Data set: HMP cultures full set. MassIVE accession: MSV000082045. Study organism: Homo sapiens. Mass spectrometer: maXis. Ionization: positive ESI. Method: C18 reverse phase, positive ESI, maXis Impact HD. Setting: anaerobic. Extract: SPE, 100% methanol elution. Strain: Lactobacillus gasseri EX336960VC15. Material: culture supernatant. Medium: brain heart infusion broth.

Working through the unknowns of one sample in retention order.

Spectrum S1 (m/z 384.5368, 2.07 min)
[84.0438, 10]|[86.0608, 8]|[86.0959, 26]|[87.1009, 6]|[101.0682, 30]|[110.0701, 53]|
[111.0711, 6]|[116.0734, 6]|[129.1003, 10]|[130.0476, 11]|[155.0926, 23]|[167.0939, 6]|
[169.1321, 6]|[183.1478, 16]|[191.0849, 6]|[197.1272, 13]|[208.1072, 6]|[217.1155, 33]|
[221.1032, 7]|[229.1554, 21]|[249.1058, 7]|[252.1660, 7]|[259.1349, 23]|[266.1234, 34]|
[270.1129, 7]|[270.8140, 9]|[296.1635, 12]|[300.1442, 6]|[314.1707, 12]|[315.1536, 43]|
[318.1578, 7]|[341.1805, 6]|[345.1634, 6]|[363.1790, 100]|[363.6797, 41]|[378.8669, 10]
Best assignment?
Fragments with one fitting formula: 86.0959 C5H12N+, 86.0608 C4H8NO+, 84.0438 C4H6NO+. Formula: undetermined. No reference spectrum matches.

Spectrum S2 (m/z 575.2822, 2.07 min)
[98.0564, 8]|[101.0693, 7]|[110.0695, 12]|[115.0858, 7] (C5H11N2O+)|[120.0791, 30]|[126.0555, 7] (C6H8NO2+)|
[155.0899, 11]|[171.0756, 6] (C7H11N2O3+)|[195.1071, 9] (C5H15N4O4+)|[198.1198, 6]|[213.1259, 13] (C15H17O+)|[216.0968, 13] (C8H14N3O4+)|
[217.0811, 10]|[217.1324, 27] (C13H17N2O+)|[218.1353, 8]|[219.1136, 5]|[226.1181, 20] (C10H16N3O3+)|[235.1178, 10]|
[245.1260, 30]|[246.1266, 8]|[249.0985, 8]|[266.1243, 11]|[283.0912, 6]|[314.1684, 43]|
[315.1725, 6]|[323.1686, 7]|[331.1598, 39] (C13H23N4O6+)|[332.1683, 8]|[344.1515, 7]|[360.6747, 6]|
[361.1849, 7]|[428.2167, 43] (C23H30N3O5+)|[429.2145, 13]|[470.2402, 10] (C24H32N5O5+)|[572.2633, 6]|[575.2819, 100] (precursor)
What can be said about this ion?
Likely NC(=O)CCC(NC(=O)C1CCCN1C(=O)C1CCCN1C(=O)C(N)Cc1ccccc1)C(=O)NC(CO)C(=O)O or a close isomer (C27H38N6O8, [M+H]+). Likely class: Polypeptides.
Ranked candidates for C27H38N6O8 [M+H]+: NC(=O)CCC(NC(=O)C1CCCN1C(=O)C1CCCN1C(=O)C(N)Cc1ccccc1)C(=O)NC(CO)C(=O)O: 0.72 | something else: 0.28

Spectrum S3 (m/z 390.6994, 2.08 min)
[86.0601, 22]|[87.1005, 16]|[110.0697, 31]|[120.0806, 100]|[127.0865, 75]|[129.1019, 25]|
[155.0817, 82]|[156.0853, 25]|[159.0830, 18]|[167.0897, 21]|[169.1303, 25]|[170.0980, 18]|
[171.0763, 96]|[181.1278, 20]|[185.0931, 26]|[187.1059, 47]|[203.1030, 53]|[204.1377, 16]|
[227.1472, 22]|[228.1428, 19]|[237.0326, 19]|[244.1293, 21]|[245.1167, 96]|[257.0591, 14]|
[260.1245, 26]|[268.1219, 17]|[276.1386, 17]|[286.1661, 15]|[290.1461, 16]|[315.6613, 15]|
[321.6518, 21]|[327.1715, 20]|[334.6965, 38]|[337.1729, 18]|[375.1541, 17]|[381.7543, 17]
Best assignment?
Fragments with one fitting formula: 86.0601 C4H8NO+. Formula: undetermined. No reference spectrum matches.

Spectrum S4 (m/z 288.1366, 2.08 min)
[84.0398, 5]|[86.0951, 13] (C5H12N+)|[106.0503, 7] (C3H8NO3+)|[117.0569, 4]|[120.0805, 14]|[129.0667, 5]|
[129.1025, 16] (C6H13N2O+)|[130.0645, 100] (C9H8N+)|[131.0669, 12]|[156.0821, 6]|[157.0921, 4]|[158.1056, 5]|
[159.0941, 5]|[168.0816, 10]|[169.0762, 5] (C11H9N2+)|[182.0782, 4]|[215.1160, 5] (C13H15N2O+ (loss of C2H3NO2))|[217.1268, 7]|
[227.1358, 8]|[228.1410, 5]|[229.0987, 13]|[245.1327, 9]|[249.1179, 9]|[264.1247, 11]
Which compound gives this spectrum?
Best ion formula, uncertain: C15H18N3O3+. A better scan would help confirm this.

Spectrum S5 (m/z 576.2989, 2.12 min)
[101.0696, 8] (C4H9N2O+)|[110.0712, 32] (C5H8N3+)|[120.0802, 39]|[126.0536, 6] (C6H8NO2+)|[155.0908, 25]|[166.0594, 10] (C7H8N3O2+)|
[176.0835, 7]|[195.1156, 8] (C15H15+)|[207.1240, 10] (C10H15N4O+)|[216.0933, 6]|[217.0842, 6] (C13H13O3+)|[217.1201, 49]|
[226.1191, 21]|[234.1120, 6] (C13H16NO3+)|[235.1206, 27] (C16H15N2+)|[245.1294, 33]|[248.1163, 6] (C16H14N3+)|[249.0977, 10]|
[266.1251, 26]|[314.1708, 100] (C14H24N3O5+)|[315.1722, 20]|[316.1814, 6]|[328.1372, 6]|[331.1621, 42]|
[363.1768, 13]|[405.7251, 8]|[419.7205, 33]|[420.2162, 16] (C26H30NO4+)|[428.2173, 31] (C23H30N3O5+)|[468.2512, 17]|
[468.7501, 7]|[470.2398, 7] (C24H32N5O5+)|[471.2517, 6]|[500.2405, 11] (C26H34N3O7+ (loss of C2H8N2O))|[573.3050, 9]|[576.2982, 51] (precursor)
Best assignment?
Best ion formula, uncertain: C28H42N5O8+. A better scan would help confirm this.

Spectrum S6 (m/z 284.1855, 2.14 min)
[86.0962, 99] (C5H12N+)|[91.0542, 20] (C7H7+)|[98.0596, 19] (C5H8NO+)|[112.0867, 20]|[112.1114, 62] (C7H14N+)|[113.0713, 23]|
[114.0994, 21]|[116.0704, 45] (C5H10NO2+)|[120.0781, 46]|[132.0495, 20]|[139.0926, 20]|[139.1245, 24]|
[140.1037, 21]|[141.1437, 47]|[144.0421, 23]|[146.1083, 24] (C11H14+•)|[155.0799, 22]|[156.0790, 32] (C11H10N+)|
[158.0563, 24]|[169.1364, 41]|[175.0802, 20]|[175.1191, 100]|[182.0833, 20]|[183.0968, 34]|
[186.1248, 59]|[188.0716, 46]|[197.1307, 44]|[214.9744, 20]|[223.1192, 21] (C12H17NO3+•)|[238.1221, 22]|
[239.1145, 38]|[241.0930, 20]|[244.1656, 20]|[251.1500, 36] (C14H21NO3+•)|[274.1864, 68]|[284.1852, 28] (precursor)
Identity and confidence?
Best ion formula, uncertain: C15H26NO4+.

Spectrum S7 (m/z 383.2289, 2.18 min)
[84.0439, 28] (C4H6NO+)|[86.0961, 22] (C5H12N+)|[101.0697, 24] (C4H9N2O+)|[110.0709, 100] (C5H8N3+)|[111.0724, 10]|[138.0661, 8] (C6H8N3O+)|
[155.0922, 34] (C6H11N4O+)|[166.0600, 5] (C7H8N3O2+)|[181.0960, 8] (C9H13N2O2+)|[183.1491, 19] (C10H19N2O+)|[191.0804, 7] (C10H11N2O2+)|[199.1072, 11] (C9H15N2O3+)|
[207.1227, 10]|[208.1087, 6]|[209.0918, 7] (C10H13N2O3+)|[217.1188, 30] (C9H17N2O4+)|[221.1043, 5]|[229.1534, 24] (C11H21N2O3+)|
[235.1185, 14] (C11H15N4O2+)|[237.1265, 10]|[244.1658, 12]|[249.0982, 10] (C13H15NO4+•)|[259.1343, 21]|[266.1256, 34]|
[267.1253, 6]|[270.8171, 11]|[286.1766, 10]|[296.1607, 19]|[301.1549, 10] (C17H21N2O3+ (loss of CH10N2O2))|[314.1731, 17] (C17H22N4O2+•)|
[315.1531, 46]|[363.1779, 68]|[363.6803, 35]|[364.1829, 6]|[378.8682, 7]|[383.2299, 20] (precursor)
What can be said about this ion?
Ion C18H31N4O5+, likely [M+H]+ of C18H30N4O5; structure open. Likely class: Polypeptides. A better scan would help confirm this.
Ranked candidates for C18H30N4O5 [M+H]+: CCC(C)C(NC(=O)C1CCCN1C(=O)CNC(=O)C1CCCN1)C(=O)O (in silico): 0.07 | CC(C)CC(NC(=O)C1CCCN1C(=O)CNC(=O)C1CCCN1)C(=O)O (in silico): 0.07 | something else: 0.86

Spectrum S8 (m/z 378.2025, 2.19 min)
[86.0966, 4] (C5H12N+)|[119.0500, 5]|[120.0783, 4]|[136.0751, 33] (C8H10NO+)|[173.0937, 6]|[215.1396, 100] (C10H19N2O3+)|
[216.1411, 8]|[233.1290, 17] (C13H17N2O2+)|[261.1234, 16] (C14H17N2O3+)|[361.1762, 4] (C19H25N2O5+ (loss of NH3))|[378.2003, 29] (precursor)
Identity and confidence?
Likely Tyr-Pro-Val, CC(C)C(NC(=O)C1CCCN1C(=O)C(N)Cc1ccc(O)cc1)C(=O)O or a close isomer (C19H27N3O5, [M+H]+).
Ranked candidates for C19H27N3O5 [M+H]+: Tyr-Pro-Val, CC(C)C(NC(=O)C1CCCN1C(=O)C(N)Cc1ccc(O)cc1)C(=O)O: 0.71 | something else: 0.29
